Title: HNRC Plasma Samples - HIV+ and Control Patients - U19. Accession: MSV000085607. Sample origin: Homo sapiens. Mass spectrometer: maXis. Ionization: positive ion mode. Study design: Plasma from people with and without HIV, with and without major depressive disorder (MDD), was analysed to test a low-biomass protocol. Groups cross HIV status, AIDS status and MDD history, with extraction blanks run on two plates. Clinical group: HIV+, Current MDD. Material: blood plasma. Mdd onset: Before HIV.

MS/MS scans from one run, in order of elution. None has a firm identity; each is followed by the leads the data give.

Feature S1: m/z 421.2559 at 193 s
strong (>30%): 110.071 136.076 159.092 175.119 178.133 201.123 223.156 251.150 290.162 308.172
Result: Tentative composition C20H33N6O4+. Another ion of the same compound would help confirm this. Estimated probability 0.56.
Annotated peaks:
m/z 308.172 C14H22N5O3+ (loss of C6H11NO)
m/z 290.162 C14H20N5O2+ (loss of C6H13NO2)
m/z 251.150 C12H19N4O2+ (loss of C8H14N2O2)
m/z 223.156 C11H19N4O+ (loss of C9H14N2O3)
m/z 201.123 C9H17N2O3+
m/z 178.133 C10H16N3+
m/z 175.119 C6H15N4O2+
m/z 159.092 C10H11N2+
m/z 136.076 C8H10NO+
m/z 110.071 C5H8N3+

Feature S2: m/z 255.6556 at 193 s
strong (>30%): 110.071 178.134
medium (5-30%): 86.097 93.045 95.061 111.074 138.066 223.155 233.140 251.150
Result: No confident match or formula.

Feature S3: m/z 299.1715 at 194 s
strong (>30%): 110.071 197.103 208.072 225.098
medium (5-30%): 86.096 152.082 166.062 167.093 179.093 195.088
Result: Tentative composition C13H23N4O4+. Estimated probability 0.75.
Annotated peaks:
m/z 225.098 C9H13N4O3+ (loss of C4H10O)
m/z 197.103 C8H13N4O2+ (loss of C5H10O2)
m/z 195.088 C8H11N4O2+ (loss of C5H12O2)
m/z 179.093 C8H11N4O+ (loss of C5H12O3)
m/z 167.093 C7H11N4O+ (loss of C6H12O3)
m/z 166.062 C7H8N3O2+ (loss of C6H15NO2)
m/z 152.082 C7H10N3O+ (loss of C6H13NO3)
m/z 110.071 C5H8N3+ (loss of C8H15NO4)
m/z 86.096 C5H12N+

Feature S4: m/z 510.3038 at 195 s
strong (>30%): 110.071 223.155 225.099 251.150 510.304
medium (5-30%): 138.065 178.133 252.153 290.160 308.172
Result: Tentatively CC(C)CC(NC(=O)CNC(=O)C(CC(C)C)NC(=O)C(N)Cc1cnc[nH]1)C(=O)NC(C)C(=O)O or a related isomer (C23H39N7O6, [M+H]+). Estimated probability 0.52.
Annotated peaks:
m/z 510.304 C23H40N7O6+ (precursor)
m/z 308.172 C14H22N5O3+
m/z 290.160 C13H24NO6+
m/z 251.150 C12H19N4O2+
m/z 225.099 C9H13N4O3+
m/z 223.155 C11H19N4O+
m/z 138.065 C6H8N3O+
m/z 110.071 C5H8N3+
Possible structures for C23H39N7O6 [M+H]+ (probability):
CC(C)CC(NC(=O)CNC(=O)C(CC(C)C)NC(=O)C(N)Cc1cnc[nH]1)C(=O)NC(C)C(=O)O (32%)
CCC(C)C(NC(=O)C(N)Cc1cnc[nH]1)C(=O)NCC(=O)NC(CC(C)C)C(=O)NC(C)C(=O)O (in silico) (3%)
other (65%)

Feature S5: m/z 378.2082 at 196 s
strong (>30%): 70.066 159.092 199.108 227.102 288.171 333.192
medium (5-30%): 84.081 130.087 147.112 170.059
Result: Low-mass fragments fit 159.092 C10H11N2+, 147.112 C6H15N2O2+, 130.087 C6H12NO2+, 84.081 C5H10N+.

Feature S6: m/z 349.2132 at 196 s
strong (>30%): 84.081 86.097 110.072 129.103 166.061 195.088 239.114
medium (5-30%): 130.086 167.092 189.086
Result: Low-mass fragments fit 130.086 C6H12NO2+, 110.072 C5H8N3+, 86.097 C5H12N+, 84.081 C5H10N+.

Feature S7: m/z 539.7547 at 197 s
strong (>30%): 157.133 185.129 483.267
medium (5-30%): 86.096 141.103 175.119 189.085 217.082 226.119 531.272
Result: Low-mass fragments fit 157.133 C8H17N2O+, 141.103 C7H13N2O+, 86.096 C5H12N+.

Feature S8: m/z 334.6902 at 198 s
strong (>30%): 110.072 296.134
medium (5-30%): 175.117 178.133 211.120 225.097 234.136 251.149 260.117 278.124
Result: Unknown.

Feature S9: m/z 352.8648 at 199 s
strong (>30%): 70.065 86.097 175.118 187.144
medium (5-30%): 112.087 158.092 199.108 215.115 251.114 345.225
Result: Low-mass fragments fit 112.087 C5H10N3+, 70.065 C4H8N+.

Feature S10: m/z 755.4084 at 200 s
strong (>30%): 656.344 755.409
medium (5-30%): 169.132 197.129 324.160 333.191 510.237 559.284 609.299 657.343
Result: Likely formula C37H54N8O9 ([M+H]+, ion C37H55N8O9+). Estimated probability 0.80.
Annotated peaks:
m/z 755.409 C37H55N8O9+ (precursor)
m/z 609.299 C26H41N8O9+ (loss of C11H14)
m/z 559.284 C22H39N8O9+ (loss of C15H16)
m/z 510.237 C28H34N2O7+•
m/z 324.160 C20H22NO3+
m/z 197.129 C10H17N2O2+
Possible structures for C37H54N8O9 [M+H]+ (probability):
CC(C)C(N)C(=O)N1CCCC1C(=O)N1CCCC1C(=O)NC(CCC(=O)O)C(=O)NC(Cc1c[nH]c2ccccc12)C(=O)NC(CCCCN)C(=O)O (in silico) (19%)
other (81%)

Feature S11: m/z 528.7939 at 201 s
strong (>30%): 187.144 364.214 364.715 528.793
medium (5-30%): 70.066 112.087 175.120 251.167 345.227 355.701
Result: Low-mass fragments fit 112.087 C5H10N3+, 70.066 C4H8N+.

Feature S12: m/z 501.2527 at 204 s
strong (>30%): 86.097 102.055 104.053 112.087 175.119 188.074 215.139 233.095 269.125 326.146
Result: Low-mass fragments fit 112.087 C5H10N3+, 102.055 C4H8NO2+.

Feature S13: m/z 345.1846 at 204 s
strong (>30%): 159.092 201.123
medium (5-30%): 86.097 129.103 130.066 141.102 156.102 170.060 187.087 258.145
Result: Low-mass fragments fit 159.092 C10H11N2+, 156.102 C8H14NO2+, 141.102 C7H13N2O+, 130.066 C9H8N+, 129.103 C6H13N2O+, 86.097 C5H12N+. Formula candidates: C16H29N2O4S+, score 0.27.

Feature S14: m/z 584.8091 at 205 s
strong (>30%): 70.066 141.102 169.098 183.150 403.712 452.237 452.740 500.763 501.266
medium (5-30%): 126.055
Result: Low-mass fragments fit 169.098 C8H13N2O2+, 141.102 C7H13N2O+, 126.055 C6H8NO2+.

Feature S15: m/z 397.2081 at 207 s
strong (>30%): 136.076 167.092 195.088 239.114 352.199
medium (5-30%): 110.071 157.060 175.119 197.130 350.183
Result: Tentative composition C18H29N4O6+. This spectrum alone may not be enough to confirm it. Estimated probability 0.68.
Annotated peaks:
m/z 239.114 C10H15N4O3+ (loss of C8H14O3)
m/z 195.088 C8H11N4O2+
m/z 175.119 C6H15N4O2+
m/z 157.060 C6H9N2O3+
m/z 136.076 C8H10NO+
m/z 110.071 C5H8N3+
Possible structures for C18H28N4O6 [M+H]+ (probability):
CCC(C)C(NC(=O)C1CCCN1C(=O)CNC(=O)C1CCC(=O)N1)C(=O)O (in silico) (7%)
CC(C)CC(NC(=O)C1CCCN1C(=O)CNC(=O)C1CCC(=O)N1)C(=O)O (in silico) (3%)
other (90%)

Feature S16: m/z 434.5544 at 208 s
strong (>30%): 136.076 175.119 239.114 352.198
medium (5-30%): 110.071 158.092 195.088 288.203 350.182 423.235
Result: Low-mass fragments fit 158.092 C6H12N3O2+, 136.076 C8H10NO+, 110.071 C5H8N3+.

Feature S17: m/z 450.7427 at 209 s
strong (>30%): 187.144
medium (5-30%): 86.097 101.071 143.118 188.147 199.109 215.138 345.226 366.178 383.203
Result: Low-mass fragments fit 143.118 C7H15N2O+, 101.071 C4H9N2O+, 86.097 C5H12N+.

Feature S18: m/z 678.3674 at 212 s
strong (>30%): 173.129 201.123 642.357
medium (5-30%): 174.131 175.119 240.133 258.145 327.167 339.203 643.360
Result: Low-mass fragments fit 173.129 C8H17N2O2+.

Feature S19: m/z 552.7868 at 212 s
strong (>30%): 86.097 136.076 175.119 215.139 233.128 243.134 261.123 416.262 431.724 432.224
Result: Low-mass fragments fit 136.076 C8H10NO+, 86.097 C5H12N+.

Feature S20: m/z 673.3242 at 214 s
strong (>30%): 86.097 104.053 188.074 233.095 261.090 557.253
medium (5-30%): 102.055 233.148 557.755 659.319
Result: Low-mass fragments fit 102.055 C4H8NO2+, 86.097 C5H12N+.

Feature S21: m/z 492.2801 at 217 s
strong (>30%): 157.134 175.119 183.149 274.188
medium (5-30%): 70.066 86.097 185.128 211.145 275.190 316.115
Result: Low-mass fragments fit 157.134 C8H17N2O+, 86.097 C5H12N+, 70.066 C4H8N+.

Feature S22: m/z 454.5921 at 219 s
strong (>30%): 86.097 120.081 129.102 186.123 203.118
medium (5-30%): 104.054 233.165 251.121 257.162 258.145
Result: Low-mass fragments fit 129.102 C6H13N2O+, 120.081 C8H10N+, 86.097 C5H12N+.

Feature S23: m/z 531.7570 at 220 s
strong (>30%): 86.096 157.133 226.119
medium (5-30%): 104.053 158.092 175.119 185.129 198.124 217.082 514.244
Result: Low-mass fragments fit 158.092 C6H12N3O2+, 157.133 C8H17N2O+, 86.096 C5H12N+.

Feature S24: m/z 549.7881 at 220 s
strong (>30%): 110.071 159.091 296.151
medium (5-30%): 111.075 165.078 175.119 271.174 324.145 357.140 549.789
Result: Low-mass fragments fit 159.091 C10H11N2+, 110.071 C5H8N3+.

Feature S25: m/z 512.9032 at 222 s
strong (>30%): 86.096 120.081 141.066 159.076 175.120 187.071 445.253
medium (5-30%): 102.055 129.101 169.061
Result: Low-mass fragments fit 169.061 C7H9N2O3+, 159.076 C6H11N2O3+, 141.066 C6H9N2O2+, 120.081 C8H10N+, 102.055 C4H8NO2+, 86.096 C5H12N+.

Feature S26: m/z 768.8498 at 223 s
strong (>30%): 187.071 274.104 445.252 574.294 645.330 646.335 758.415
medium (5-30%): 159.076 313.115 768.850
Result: Low-mass fragments fit 159.076 C6H11N2O3+.

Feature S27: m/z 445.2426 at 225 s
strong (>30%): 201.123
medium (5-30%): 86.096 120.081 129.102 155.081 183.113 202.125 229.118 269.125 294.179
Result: Low-mass fragments fit 155.081 C7H11N2O2+, 120.081 C8H10N+, 86.096 C5H12N+.

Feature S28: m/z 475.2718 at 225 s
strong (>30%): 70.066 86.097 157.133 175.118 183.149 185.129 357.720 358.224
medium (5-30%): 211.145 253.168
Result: Low-mass fragments fit 86.097 C5H12N+, 70.066 C4H8N+.

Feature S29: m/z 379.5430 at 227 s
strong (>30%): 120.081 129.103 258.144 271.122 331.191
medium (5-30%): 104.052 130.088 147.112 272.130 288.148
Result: Low-mass fragments fit 129.103 C6H13N2O+, 120.081 C8H10N+.

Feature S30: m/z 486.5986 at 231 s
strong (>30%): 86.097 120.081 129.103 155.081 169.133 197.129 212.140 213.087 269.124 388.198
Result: Low-mass fragments fit 155.081 C7H11N2O2+, 129.103 C6H13N2O+, 120.081 C8H10N+, 86.097 C5H12N+.

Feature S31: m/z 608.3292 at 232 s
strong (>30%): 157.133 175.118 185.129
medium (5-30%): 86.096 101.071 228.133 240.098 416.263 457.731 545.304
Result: Tentative composition C29H46N5O9+. This spectrum alone may not be enough to confirm it. Estimated probability 0.56.
Annotated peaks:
m/z 545.304 C24H43N5O9+•
m/z 416.263 C19H36N4O6+•
m/z 240.098 C10H14N3O4+
m/z 228.133 C10H18N3O3+
m/z 185.129 C9H17N2O2+
m/z 157.133 C8H17N2O+
m/z 101.071 C4H9N2O+
m/z 86.096 C5H12N+

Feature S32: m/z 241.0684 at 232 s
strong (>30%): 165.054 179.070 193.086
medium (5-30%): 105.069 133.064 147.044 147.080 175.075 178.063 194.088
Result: Low-mass fragments fit 133.064 C9H9O+.

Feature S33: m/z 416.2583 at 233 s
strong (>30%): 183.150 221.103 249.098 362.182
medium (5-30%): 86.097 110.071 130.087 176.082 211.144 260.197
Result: Low-mass fragments fit 130.087 C6H12NO2+, 110.071 C5H8N3+.

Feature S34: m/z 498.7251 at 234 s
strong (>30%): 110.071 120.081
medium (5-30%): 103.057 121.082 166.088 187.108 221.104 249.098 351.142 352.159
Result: Low-mass fragments fit 120.081 C8H10N+, 110.071 C5H8N3+.
